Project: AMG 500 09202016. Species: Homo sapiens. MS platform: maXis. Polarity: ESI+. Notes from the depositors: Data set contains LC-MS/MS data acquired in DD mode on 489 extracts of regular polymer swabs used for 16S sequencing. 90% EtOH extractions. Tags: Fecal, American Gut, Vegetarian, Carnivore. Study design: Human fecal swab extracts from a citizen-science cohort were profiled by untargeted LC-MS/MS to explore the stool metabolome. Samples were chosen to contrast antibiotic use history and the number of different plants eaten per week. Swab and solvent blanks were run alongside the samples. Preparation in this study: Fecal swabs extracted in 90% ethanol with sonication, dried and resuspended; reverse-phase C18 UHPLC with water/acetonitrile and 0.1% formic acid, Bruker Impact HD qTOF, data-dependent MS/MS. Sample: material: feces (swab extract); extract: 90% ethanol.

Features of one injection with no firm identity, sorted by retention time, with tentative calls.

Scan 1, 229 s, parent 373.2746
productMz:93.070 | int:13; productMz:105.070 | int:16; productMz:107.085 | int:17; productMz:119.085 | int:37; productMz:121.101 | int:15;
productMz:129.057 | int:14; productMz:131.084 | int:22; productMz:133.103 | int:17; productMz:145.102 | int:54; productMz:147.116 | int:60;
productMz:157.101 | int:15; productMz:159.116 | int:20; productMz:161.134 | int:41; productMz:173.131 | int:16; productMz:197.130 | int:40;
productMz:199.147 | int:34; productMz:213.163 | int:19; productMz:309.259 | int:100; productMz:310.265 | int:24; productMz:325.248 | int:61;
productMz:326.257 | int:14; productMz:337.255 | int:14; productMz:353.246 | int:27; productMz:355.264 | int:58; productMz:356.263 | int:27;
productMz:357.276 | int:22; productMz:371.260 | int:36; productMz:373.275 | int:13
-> The ion is C24H37O3+.

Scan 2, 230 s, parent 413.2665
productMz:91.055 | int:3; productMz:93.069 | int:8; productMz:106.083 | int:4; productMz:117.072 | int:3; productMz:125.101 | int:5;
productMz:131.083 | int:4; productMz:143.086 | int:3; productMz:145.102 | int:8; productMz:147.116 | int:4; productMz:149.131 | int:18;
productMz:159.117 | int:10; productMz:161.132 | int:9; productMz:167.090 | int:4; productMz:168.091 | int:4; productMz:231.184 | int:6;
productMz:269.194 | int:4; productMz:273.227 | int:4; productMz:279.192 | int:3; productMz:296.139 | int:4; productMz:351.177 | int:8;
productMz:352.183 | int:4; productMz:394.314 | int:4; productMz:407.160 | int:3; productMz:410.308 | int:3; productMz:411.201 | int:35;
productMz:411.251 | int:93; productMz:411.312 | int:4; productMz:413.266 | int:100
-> C24H38NaO4+; most likely C24H38O4 as [M+Na]+. No structure assigned.

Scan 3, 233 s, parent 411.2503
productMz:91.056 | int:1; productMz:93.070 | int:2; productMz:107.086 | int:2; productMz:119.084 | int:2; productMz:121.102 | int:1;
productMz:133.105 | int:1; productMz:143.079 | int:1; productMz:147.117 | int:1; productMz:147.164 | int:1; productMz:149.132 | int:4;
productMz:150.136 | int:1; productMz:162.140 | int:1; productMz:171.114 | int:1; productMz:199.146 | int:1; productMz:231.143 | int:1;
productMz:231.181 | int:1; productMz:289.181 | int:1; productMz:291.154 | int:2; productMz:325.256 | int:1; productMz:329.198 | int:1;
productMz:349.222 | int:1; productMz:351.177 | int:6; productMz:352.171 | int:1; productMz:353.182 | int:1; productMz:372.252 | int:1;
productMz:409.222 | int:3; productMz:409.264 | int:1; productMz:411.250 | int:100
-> Ion formula probably C24H36NaO4+. A better scan would help confirm this.

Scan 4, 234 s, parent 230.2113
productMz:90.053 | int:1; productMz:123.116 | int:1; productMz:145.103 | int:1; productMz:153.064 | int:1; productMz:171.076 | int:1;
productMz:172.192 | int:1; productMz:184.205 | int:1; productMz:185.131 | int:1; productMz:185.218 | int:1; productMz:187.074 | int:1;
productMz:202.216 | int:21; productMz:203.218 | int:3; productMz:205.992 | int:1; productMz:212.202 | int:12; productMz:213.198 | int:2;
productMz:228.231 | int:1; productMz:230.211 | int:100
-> C13H28NO2+; most likely C13H27NO2 as [M+H]+. No structure assigned. A better scan would help confirm this.
Fragment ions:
  123.116 C9H15+
  184.205 C12H26N+ (loss of CH2O2)
  202.216 C12H28NO+ (loss of CO)
  230.211 precursor

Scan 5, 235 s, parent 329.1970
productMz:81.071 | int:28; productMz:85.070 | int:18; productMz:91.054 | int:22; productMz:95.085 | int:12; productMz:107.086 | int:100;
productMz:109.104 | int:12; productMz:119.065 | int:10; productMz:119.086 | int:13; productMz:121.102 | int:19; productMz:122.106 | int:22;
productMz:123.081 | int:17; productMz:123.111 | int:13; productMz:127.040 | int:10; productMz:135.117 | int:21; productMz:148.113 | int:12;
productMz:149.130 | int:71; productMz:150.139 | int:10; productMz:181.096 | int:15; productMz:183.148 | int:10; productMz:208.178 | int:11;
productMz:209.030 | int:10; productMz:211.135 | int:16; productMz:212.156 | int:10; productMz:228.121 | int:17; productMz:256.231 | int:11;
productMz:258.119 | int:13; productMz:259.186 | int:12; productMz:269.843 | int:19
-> The ion is C17H29O6+. A better scan would help confirm this. Much of the strong signal is not assigned to this ion.

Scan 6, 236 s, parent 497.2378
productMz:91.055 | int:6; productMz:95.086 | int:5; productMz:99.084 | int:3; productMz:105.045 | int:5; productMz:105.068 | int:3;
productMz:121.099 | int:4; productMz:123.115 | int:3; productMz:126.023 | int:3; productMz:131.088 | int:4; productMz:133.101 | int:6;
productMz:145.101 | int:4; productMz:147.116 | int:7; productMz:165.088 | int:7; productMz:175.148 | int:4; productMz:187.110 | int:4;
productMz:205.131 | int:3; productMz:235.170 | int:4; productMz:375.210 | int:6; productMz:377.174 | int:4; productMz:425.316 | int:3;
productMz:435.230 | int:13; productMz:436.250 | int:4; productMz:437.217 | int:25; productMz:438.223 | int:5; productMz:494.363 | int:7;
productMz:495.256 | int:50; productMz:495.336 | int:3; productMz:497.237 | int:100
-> Losses from the precursor: C2H4O2 to 437.217. Small ions: 147.116 C11H15+, 145.101 C11H13+, 133.101 C10H13+, 105.045 C6H5N2+, 95.086 C7H11+. No confident formula. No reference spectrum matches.

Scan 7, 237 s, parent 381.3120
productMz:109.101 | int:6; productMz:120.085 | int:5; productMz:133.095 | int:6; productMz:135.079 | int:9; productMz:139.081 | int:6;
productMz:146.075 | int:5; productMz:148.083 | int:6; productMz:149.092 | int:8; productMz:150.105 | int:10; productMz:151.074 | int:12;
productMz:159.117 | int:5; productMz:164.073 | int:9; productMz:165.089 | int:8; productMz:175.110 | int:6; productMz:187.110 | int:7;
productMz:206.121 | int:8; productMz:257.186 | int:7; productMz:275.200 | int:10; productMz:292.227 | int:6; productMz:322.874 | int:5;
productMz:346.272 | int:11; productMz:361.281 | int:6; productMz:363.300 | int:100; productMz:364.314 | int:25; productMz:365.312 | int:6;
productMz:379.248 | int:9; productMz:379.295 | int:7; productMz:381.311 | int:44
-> Ion formula probably C22H41N2O3+. A better scan would help confirm this.
Fragment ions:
  109.101 C8H13+
  135.079 C9H11O+
  149.092 C5H13N2O3+
  151.074 C9H11O2+
  159.117 C12H15+
  257.186 C13H25N2O3+
  292.227 C18H30NO2+ (loss of C4H11NO)
  363.300 C22H39N2O2+ (loss of H2O)
  381.311 precursor

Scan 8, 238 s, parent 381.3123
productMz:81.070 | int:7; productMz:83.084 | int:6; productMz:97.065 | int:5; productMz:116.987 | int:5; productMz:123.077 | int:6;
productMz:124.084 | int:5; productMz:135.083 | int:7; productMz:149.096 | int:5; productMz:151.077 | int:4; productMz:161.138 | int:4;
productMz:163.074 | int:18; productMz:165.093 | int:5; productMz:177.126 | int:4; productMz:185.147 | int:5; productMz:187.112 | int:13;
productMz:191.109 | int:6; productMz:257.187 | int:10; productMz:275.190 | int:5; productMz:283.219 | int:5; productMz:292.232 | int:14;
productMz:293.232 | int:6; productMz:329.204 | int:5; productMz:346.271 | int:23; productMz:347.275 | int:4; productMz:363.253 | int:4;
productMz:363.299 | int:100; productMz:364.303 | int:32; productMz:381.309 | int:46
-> Ion formula probably C22H41N2O3+. A better scan would help confirm this.

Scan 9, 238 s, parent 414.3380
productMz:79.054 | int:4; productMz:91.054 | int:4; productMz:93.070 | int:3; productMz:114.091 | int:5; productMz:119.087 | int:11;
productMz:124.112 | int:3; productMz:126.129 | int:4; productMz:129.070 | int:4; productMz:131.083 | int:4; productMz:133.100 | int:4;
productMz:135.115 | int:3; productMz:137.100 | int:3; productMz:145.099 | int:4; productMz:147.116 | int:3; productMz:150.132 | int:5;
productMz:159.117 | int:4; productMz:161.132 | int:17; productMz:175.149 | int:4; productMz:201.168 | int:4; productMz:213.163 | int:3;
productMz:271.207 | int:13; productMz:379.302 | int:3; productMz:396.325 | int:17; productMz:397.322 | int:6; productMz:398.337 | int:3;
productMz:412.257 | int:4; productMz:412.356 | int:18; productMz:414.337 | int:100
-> Ion formula probably C27H44NO2+.

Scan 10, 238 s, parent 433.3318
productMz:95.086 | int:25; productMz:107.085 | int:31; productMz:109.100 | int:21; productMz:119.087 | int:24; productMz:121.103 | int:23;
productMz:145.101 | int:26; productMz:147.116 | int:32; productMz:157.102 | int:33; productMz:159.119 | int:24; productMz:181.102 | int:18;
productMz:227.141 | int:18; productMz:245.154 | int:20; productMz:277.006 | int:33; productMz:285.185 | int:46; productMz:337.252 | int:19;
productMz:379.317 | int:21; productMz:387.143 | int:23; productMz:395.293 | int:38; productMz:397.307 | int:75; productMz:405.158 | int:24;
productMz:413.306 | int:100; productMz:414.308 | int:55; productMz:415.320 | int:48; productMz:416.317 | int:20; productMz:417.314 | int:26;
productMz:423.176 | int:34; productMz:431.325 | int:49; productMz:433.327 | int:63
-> Losses from the precursor: H2O to 415.320. Small ions: 145.101 C11H13+, 107.085 C8H11+. No confident formula. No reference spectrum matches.

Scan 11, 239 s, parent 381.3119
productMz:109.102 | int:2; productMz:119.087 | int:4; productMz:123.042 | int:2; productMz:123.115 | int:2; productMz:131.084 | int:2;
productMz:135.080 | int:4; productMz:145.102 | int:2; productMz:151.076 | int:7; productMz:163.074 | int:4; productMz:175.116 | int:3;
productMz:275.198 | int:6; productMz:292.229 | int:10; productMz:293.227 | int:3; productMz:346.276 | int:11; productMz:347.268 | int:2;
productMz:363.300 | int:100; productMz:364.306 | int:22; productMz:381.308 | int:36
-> Ion formula probably C22H41N2O3+. A better scan would help confirm this.
Fragment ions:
  151.076 C9H11O2+
  363.300 C22H39N2O2+ (loss of H2O)
  381.308 precursor

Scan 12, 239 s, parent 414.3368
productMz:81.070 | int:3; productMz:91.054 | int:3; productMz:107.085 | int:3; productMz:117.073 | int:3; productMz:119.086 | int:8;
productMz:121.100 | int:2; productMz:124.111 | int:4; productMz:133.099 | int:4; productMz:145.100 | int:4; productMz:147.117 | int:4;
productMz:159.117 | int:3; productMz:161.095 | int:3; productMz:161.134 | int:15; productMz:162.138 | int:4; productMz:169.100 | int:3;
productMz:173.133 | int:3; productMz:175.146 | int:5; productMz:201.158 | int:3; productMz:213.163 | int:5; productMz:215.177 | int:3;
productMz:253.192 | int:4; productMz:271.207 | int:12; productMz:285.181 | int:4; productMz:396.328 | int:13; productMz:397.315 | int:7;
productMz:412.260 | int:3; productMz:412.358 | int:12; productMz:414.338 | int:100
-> The ion is C27H44NO2+.

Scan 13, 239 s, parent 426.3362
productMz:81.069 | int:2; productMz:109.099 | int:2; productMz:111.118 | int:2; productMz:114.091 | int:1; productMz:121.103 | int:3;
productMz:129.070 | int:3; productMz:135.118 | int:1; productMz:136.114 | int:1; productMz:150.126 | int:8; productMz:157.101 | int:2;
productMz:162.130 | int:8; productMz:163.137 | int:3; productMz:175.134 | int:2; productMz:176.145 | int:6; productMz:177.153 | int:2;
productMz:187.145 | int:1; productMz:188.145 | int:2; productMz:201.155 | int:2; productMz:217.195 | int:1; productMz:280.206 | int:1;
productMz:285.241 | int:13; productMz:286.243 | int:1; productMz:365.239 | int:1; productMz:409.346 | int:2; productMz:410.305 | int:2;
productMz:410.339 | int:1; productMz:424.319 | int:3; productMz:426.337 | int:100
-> Small ions: 157.101 C12H13+, 129.070 C10H9+, 114.091 C6H12NO+, 81.069 C6H9+. No confident formula. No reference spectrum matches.

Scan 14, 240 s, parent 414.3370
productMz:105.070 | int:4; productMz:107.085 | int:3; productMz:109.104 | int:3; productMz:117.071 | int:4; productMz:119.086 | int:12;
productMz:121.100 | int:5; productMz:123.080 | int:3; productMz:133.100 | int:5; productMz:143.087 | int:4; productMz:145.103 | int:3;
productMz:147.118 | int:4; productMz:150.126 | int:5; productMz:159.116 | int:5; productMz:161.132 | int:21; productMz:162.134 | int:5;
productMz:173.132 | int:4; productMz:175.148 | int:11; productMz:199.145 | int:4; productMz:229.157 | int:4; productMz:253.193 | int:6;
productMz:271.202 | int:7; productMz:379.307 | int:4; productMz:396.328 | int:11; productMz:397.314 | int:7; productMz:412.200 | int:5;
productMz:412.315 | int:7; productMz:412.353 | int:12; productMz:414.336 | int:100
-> The ion is C27H44NO2+.

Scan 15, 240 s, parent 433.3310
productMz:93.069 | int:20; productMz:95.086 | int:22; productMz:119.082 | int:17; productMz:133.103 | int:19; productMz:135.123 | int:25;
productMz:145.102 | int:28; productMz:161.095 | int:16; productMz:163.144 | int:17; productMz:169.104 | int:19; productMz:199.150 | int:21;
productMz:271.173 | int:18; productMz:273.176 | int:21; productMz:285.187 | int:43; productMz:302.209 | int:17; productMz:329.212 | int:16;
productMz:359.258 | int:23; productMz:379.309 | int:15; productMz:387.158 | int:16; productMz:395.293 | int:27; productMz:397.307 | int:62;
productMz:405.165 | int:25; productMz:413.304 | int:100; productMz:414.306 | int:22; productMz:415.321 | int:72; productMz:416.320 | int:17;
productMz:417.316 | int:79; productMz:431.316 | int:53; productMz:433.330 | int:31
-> The ion is C27H45O4+. Much of the strong signal is not assigned to this ion.

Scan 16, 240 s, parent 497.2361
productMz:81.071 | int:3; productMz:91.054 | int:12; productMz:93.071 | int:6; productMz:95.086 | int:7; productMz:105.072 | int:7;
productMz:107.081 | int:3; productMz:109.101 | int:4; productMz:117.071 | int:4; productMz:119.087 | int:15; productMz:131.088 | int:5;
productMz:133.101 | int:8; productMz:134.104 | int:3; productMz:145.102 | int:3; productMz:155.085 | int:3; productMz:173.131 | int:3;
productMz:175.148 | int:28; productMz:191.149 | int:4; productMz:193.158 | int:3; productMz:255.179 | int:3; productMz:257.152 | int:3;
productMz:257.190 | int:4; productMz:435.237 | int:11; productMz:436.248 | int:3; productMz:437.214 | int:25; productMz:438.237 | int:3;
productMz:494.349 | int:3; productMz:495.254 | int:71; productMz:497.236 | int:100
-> Ion formula probably C23H38NaO10+. Another ion of the same compound would help confirm this.

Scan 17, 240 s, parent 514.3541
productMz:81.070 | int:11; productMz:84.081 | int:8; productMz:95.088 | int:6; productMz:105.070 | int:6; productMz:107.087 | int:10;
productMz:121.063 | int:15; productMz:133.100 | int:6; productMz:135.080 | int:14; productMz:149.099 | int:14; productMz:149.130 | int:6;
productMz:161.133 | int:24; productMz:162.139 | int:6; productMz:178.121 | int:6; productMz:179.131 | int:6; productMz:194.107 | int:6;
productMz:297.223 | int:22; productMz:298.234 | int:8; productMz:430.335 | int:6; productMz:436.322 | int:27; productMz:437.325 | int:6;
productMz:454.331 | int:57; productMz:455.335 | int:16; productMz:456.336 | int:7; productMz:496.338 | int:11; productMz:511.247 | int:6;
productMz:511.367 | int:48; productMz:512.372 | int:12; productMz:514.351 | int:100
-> Ion formula probably C31H48NO5+. A better scan would help confirm this.

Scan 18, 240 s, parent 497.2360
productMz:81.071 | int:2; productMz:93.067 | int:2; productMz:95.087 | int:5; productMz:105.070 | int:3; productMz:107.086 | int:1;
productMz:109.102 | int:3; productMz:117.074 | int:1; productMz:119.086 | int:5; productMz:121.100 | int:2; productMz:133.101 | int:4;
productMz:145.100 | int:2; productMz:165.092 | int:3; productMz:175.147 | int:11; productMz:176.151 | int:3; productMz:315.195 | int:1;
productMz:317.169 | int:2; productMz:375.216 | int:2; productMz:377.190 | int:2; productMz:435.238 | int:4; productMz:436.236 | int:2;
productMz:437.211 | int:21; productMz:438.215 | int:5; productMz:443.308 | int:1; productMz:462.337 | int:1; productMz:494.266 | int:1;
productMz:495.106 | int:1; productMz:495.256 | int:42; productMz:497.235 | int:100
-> Ion formula probably C23H38NaO10+. Another ion of the same compound would help confirm this.

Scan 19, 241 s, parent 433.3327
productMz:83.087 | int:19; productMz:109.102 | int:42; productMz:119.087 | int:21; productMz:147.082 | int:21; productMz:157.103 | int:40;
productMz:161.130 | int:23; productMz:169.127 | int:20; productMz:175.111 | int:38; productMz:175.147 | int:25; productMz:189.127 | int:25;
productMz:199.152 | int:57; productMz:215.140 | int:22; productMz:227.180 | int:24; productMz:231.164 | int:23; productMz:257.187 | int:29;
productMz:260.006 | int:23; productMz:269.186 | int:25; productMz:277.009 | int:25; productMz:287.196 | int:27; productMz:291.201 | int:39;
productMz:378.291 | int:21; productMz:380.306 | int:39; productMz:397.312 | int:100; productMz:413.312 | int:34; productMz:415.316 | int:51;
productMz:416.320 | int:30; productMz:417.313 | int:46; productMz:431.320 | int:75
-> The ion is C27H45O4+. A better scan would help confirm this. Much of the strong signal is not assigned to this ion.
